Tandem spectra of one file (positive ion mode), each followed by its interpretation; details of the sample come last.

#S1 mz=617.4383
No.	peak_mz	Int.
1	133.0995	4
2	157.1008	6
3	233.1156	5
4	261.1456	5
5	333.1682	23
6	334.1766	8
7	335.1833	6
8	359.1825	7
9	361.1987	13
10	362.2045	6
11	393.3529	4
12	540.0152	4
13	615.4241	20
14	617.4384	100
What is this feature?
Small ions: 157.1008 C12H13+. Formula candidates: C35H62NaO7+, score 0.15. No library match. Observed at 8.5 min.

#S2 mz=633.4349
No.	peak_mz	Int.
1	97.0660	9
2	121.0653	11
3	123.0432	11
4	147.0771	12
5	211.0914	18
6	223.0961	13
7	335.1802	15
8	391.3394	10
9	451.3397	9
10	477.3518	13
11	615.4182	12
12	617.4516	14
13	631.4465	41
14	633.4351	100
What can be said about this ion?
Small ions: 121.0653 C8H9O+. Formula: undetermined. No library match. Observed at 8.5 min.

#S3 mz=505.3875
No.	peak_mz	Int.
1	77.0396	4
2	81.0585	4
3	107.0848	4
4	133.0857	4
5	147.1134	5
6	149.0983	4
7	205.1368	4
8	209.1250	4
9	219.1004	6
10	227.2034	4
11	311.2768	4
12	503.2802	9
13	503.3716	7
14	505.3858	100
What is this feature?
Best ion formula, uncertain: C31H53O5+. Observed at 8.6 min.

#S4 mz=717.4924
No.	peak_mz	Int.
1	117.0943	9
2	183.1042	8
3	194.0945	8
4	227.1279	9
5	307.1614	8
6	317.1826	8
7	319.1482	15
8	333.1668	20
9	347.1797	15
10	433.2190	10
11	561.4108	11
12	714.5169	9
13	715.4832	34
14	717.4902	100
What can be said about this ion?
Formula: undetermined. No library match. Observed at 8.7 min.

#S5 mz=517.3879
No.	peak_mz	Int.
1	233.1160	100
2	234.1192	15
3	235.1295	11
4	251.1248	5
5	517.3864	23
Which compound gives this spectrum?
C30H54NaO5+; most likely C30H54O5 as [M+Na]+. No structure assigned. Estimated probability 0.88. Observed at 8.7 min.
Peaks:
235.1295: C12H20NaO3+
251.1248: C12H20NaO4+
517.3864: C30H54NaO5+ (precursor)

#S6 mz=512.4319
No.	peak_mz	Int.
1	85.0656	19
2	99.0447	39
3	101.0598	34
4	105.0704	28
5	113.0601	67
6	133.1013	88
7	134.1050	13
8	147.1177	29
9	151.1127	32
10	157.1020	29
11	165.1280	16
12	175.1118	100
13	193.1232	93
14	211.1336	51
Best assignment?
Best ion formula, uncertain: C30H58NO5+. Estimated probability 0.61. Observed at 8.7 min.
Peaks:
85.0656: C5H9O+
99.0447: C5H7O2+
101.0598: C5H9O2+
105.0704: C8H9+
113.0601: C6H9O2+
133.1013: C10H13+
147.1177: C11H15+
151.1127: C10H15O+
157.1020: C12H13+
165.1280: C11H17O+
175.1118: C12H15O+
193.1232: C12H17O2+
211.1336: C12H19O3+

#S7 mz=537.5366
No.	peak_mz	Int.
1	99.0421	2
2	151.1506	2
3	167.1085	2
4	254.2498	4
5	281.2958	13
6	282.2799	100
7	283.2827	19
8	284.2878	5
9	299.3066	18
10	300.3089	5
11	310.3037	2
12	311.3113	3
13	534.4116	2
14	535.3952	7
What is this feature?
Best ion formula, uncertain: C34H69N2O2+. A better scan would help confirm this. Estimated probability 0.72. Observed at 8.7 min.
Structure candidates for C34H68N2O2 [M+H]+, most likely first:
N-[2-(hexadecanoylamino)ethyl]hexadecanamide, CCCCCCCCCCCCCCCC(=O)NCCNC(=O)CCCCCCCCCCCCCCC: 25%
2-hexyl-N-[2-(2-hexyldecanoylamino)ethyl]decanamide, CCCCCCCCC(CCCCCC)C(=O)NCCNC(=O)C(CCCCCC)CCCCCCCC: 3%
not listed: 72%
Peaks:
281.2958: C18H37N2+
282.2799: C18H36NO+
299.3066: C18H39N2O+

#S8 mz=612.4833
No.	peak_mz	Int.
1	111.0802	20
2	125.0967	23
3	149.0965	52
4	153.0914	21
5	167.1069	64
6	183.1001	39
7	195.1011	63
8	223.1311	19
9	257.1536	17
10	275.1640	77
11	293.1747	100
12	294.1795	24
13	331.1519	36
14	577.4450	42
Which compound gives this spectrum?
Best ion formula, uncertain: C35H66NO7+. A better scan would help confirm this. Estimated probability 0.74. Observed at 8.8 min.
Structure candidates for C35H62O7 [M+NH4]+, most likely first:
mosin B, CCCCCCCCCCCCC(O)C1CCC(C(O)CCCCCC(=O)CCCCC(O)CC2=CC(C)OC2=O)O1: 9%
Annonacinone, CCCCCCCCCCCCC(O)C1CCC(C(O)CCCCC(=O)CCCCCC(O)CC2=CC(C)OC2=O)O1: 5%
Molvizarin, CCCCCCCCCCC(O)C1CCC(C2CCC(C(O)CCCCCCCCC(O)CC3=CC(C)OC3=O)O2)O1: 4%
not listed: 82%
Peaks:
111.0802: C7H11O+
125.0967: C8H13O+
149.0965: C10H13O+
153.0914: C9H13O2+
167.1069: C10H15O2+
195.1011: C11H15O3+
257.1536: C17H21O2+
275.1640: C17H23O3+
293.1747: C17H25O4+
577.4450: C35H61O6+ loss of H2O + NH3

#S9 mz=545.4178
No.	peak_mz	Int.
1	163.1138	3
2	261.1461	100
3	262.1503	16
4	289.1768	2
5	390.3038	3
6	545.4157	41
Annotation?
Best ion formula, uncertain: C32H58NaO5+. Estimated probability 0.80. Observed at 8.8 min.
Peaks:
261.1461: C14H22NaO3+
545.4157: C32H58NaO5+ (precursor)

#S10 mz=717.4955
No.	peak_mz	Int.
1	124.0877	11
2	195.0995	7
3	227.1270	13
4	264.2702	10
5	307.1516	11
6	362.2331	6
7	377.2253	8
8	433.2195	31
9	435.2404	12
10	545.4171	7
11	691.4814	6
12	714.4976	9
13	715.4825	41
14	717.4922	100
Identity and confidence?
Formula: undetermined. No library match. Observed at 8.8 min.

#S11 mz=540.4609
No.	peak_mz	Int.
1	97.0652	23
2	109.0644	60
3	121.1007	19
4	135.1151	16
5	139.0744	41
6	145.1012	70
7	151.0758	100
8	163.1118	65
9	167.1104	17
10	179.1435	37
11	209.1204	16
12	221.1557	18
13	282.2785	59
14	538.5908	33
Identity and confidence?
Best ion formula, uncertain: C32H62NO5+. Another ion of the same compound would help confirm this. Estimated probability 0.77. Observed at 8.8 min.
Peaks:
97.0652: C6H9O+
109.0644: C7H9O+
121.1007: C9H13+
139.0744: C8H11O2+
145.1012: C11H13+
151.0758: C9H11O2+
163.1118: C11H15O+
179.1435: C12H19O+
282.2785: C18H36NO+

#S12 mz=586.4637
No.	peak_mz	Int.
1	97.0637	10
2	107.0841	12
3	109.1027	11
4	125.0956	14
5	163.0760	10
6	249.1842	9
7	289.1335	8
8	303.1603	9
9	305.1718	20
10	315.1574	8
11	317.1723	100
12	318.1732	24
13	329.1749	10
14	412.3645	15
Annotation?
Best ion formula, uncertain: C40H60NO2+. A better scan would help confirm this. Much of the strong signal is not assigned to this ion. Observed at 8.8 min.

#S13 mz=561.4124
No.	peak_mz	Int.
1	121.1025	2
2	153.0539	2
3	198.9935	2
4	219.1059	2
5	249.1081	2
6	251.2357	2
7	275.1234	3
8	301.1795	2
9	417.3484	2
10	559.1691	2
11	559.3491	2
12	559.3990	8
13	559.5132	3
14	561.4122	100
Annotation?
Best ion formula, uncertain: C32H58NaO6+. Another ion of the same compound would help confirm this. Observed at 8.8 min.

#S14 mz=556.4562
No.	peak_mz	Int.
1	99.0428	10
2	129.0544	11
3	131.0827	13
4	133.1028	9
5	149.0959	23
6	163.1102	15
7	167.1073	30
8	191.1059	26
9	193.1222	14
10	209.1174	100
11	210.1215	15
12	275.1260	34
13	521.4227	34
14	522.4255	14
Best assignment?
Best ion formula, uncertain: C32H62NO6+. Estimated probability 0.58. Observed at 8.9 min.
Peaks:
129.0544: C6H9O3+
149.0959: C10H13O+
167.1073: C10H15O2+
191.1059: C12H15O2+
193.1222: C12H17O2+
209.1174: C12H17O3+
521.4227: C32H57O5+ loss of H2O + NH3

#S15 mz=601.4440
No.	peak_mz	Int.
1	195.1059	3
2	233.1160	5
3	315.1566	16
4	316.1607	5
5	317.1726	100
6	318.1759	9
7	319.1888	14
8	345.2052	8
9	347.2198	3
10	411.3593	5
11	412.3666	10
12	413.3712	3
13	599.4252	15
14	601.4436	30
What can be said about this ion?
Best ion formula, uncertain: C37H61O6+. A better scan would help confirm this. Observed at 8.9 min.

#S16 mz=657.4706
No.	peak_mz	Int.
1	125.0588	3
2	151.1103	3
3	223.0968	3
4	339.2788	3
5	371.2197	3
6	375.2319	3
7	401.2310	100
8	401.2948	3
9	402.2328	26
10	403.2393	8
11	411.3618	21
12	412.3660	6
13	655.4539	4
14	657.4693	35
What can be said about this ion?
C38H66NaO7+; most likely C38H66O7 as [M+Na]+. No structure assigned. A better scan would help confirm this. Estimated probability 0.83. Observed at 9.0 min.
Peaks:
401.2310: C22H34NaO5+
657.4693: C38H66NaO7+ (precursor)

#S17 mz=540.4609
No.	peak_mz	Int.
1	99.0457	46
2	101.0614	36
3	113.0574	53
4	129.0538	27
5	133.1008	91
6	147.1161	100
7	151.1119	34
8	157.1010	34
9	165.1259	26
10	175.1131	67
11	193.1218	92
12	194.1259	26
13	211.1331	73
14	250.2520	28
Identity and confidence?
Best ion formula, uncertain: C32H62NO5+. Estimated probability 0.58. Observed at 9.1 min.
Peaks:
129.0538: C6H9O3+
133.1008: C10H13+
147.1161: C11H15+
151.1119: C10H15O+
157.1010: C12H13+
193.1218: C12H17O2+
211.1331: C12H19O3+
250.2520: C17H32N+

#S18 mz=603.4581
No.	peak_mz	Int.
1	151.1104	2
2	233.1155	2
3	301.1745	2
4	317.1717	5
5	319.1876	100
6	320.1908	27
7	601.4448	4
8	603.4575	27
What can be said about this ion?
Best ion formula, uncertain: C35H64NaO6+. Estimated probability 0.56. Observed at 9.1 min.
Structure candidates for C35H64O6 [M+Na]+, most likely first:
Longifolicin, CCCCCCCCCCCCCCC(O)C1CCC(C(O)CCC(O)CCCCCCCC2=CC(C)OC2=O)O1: 4%
Murisolin, CCCCCCCCCCCCC(O)C1CCC(C(O)CCCCCCCCCCC(O)CC2=CC(C)OC2=O)O1: 4%
Corossoline, CCCCCCCCCCCCC(O)C1CCC(C(O)CCCCC(O)CCCCCCCC2=CC(C)OC2=O)O1: 3%
not listed: 89%
Peaks:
317.1717: C17H26NaO4+
319.1876: C17H28NaO4+
603.4575: C35H64NaO6+ (precursor)

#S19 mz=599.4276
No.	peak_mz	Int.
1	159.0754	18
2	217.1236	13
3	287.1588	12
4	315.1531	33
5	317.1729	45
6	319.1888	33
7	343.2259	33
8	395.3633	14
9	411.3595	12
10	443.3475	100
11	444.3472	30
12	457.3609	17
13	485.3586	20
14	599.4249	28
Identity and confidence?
Formula: undetermined. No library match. Observed at 9.2 min.

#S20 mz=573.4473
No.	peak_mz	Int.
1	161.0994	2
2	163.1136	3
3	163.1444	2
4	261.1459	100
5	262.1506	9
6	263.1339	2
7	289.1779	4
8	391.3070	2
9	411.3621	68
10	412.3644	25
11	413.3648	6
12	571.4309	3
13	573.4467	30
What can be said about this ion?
Best ion formula, uncertain: C36H61O5+. A better scan would help confirm this. Observed at 9.2 min.

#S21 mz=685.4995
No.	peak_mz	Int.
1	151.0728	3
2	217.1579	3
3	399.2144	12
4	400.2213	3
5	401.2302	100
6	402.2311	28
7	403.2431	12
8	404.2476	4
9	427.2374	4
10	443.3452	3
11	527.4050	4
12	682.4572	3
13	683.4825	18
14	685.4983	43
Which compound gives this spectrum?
Best ion formula, uncertain: C40H70NaO7+. Estimated probability 0.64. Observed at 9.3 min.
Peaks:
399.2144: C22H32NaO5+
401.2302: C22H34NaO5+
403.2431: C22H36NaO5+
527.4050: C32H56NaO4+
685.4983: C40H70NaO7+ (precursor)

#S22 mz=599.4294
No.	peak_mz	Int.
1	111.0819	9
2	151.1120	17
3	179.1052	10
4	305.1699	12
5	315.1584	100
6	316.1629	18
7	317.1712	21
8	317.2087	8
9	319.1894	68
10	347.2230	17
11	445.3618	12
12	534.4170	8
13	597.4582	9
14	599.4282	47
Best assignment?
Formula: undetermined. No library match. Observed at 9.3 min.

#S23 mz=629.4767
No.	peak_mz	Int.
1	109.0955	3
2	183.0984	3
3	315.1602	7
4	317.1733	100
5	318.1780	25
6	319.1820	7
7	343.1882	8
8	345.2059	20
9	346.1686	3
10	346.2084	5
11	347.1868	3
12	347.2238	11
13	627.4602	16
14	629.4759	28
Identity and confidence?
Best ion formula, uncertain: C37H66NaO6+. Another ion of the same compound would help confirm this. Estimated probability 0.52. Observed at 9.4 min.
Peaks:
343.1882: C19H28NaO4+
347.2238: C21H31O4+
629.4759: C37H66NaO6+ (precursor)

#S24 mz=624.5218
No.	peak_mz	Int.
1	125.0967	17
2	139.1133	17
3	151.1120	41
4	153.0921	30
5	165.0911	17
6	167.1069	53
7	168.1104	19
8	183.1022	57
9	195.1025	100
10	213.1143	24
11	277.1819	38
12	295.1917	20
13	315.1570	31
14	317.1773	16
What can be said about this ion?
Best ion formula, uncertain: C37H70NO6+. Estimated probability 0.67. Observed at 9.4 min.
Peaks:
125.0967: C8H13O+
151.1120: C10H15O+
153.0921: C9H13O2+
165.0911: C10H13O2+
167.1069: C10H15O2+
183.1022: C10H15O3+
195.1025: C11H15O3+
213.1143: C14H15NO+•
277.1819: C20H23N+•
295.1917: C17H27O4+

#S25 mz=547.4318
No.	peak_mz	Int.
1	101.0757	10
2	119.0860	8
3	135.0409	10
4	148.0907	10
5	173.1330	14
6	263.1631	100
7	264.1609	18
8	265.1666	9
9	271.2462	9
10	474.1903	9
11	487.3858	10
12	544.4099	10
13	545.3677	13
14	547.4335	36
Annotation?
Small ions: 173.1330 C13H17+, 119.0860 C9H11+. Formula: undetermined. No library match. Observed at 9.6 min.

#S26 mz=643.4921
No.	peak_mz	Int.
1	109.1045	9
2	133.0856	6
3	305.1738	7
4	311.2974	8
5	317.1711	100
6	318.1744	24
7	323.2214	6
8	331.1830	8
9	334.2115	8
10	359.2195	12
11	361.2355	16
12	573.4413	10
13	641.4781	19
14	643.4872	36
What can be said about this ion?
Formula: undetermined. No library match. Observed at 9.6 min.

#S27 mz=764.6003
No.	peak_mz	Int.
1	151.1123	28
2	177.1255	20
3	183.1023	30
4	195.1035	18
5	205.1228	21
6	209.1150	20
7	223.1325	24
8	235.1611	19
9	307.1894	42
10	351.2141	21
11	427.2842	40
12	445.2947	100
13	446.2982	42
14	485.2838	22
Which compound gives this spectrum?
Small ions: 151.1123 C10H15O+. Formula: undetermined. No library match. Observed at 9.7 min.

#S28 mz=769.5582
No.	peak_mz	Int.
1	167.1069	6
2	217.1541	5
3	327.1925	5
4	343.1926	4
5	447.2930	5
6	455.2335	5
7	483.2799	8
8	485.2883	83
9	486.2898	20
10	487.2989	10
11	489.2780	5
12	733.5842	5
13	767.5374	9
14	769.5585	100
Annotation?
Best ion formula, uncertain: C45H78NaO8+. Estimated probability 0.53. Observed at 9.7 min.
Peaks:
167.1069: C10H15O2+
327.1925: C19H28NaO3+
343.1926: C21H27O4+
485.2883: C27H42NaO6+
769.5585: C45H78NaO8+ (precursor)

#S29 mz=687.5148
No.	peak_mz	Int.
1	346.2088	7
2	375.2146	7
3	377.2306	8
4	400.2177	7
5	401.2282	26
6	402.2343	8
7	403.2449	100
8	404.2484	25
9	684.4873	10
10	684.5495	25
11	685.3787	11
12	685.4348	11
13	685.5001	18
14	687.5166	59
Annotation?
Best ion formula, uncertain: C42H71O7+. A better scan would help confirm this. Observed at 9.7 min.

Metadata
Organism: Homo sapiens
Mass spectrometer: maXis
Side: Right
Clinical group: transplant recipients, chronic illness
Treatment: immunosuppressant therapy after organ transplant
Time: lab visit
Extract: methanol 100%
Method: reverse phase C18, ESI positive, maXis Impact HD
Material: face skin swab
Title: ImmunosuppressantStudy Skin mzXML PUBLIC
